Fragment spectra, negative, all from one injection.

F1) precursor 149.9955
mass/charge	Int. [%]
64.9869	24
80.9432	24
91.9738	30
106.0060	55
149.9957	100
Likely inorganic or metal-containing ion. Observed at 1.1 min. Energy setting: 53.

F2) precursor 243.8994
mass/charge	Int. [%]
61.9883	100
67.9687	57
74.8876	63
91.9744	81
Likely inorganic or metal-containing ion. Observed at 0.4 min. Energy setting: 53.

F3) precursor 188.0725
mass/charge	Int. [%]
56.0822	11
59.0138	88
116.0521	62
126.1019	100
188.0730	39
The ion is C11H10NO2-. Observed at 1.4 min. Energy setting: 53.

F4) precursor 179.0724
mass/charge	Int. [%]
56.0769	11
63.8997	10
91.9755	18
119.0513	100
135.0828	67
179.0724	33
Tentative composition C10H11O3-. Observed at 1.3 min. Energy setting: 53.
Peak assignments: 119.0513 C8H7O- (C2H4O2 lost); 135.0828 C9H11O- (CO2 lost); 179.0724 C10H11O3- (precursor)

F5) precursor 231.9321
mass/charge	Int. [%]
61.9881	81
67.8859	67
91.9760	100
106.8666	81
Likely inorganic or metal-containing ion. The spectrum may be mixed. Observed at 0.4 min. Energy setting: 53.

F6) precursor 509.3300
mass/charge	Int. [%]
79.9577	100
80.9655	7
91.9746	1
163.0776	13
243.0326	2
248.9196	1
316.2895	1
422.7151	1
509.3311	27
Ion C29H49O5S-, likely [M-H]- of C29H50O5S; structure open. Observed at 0.8 min. Energy setting: 53.
Possible structures for C29H50O5S [M-H]- (probability): Cc1c(C)c2c(c(C)c1OS(=O)(=O)O)CCC(C)(CCCC(C)CCCC(C)CCCC(C)C)O2 (in silico) 0.21; none of these 0.79
Peak assignments: 80.9655 HO3S-; 163.0776 C10H11O2-; 509.3311 C29H49O5S- (precursor)

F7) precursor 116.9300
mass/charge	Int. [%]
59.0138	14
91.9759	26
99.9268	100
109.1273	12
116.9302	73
Likely inorganic or metal-containing ion. The spectrum may be mixed. Observed at 1.2 min. Energy setting: 53.

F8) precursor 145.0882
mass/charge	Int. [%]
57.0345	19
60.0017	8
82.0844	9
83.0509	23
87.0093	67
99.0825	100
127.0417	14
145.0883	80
Tentative composition C7H13O3-. Observed at 1.4 min. Energy setting: 53.
Peak assignments: 57.0345 C3H5O- (C4H8O2 lost); 83.0509 C5H7O- (C2H6O2 lost); 87.0093 C3H3O3- (C4H10 lost); 99.0825 C6H11O- (CH2O2 lost); 145.0883 C7H13O3- (precursor)

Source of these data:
Organism: Rattus norvegicus
Instrument: Thermo Q Exactive Orbitrap
Run details: treatment: vehicle (saline); time: 3 weeks treatment; material: serum; health: control (group housed); group: Control; chromatography: HILIC; SeQuant ZIC-HILIC (150 x 2.1mm,5um)
Data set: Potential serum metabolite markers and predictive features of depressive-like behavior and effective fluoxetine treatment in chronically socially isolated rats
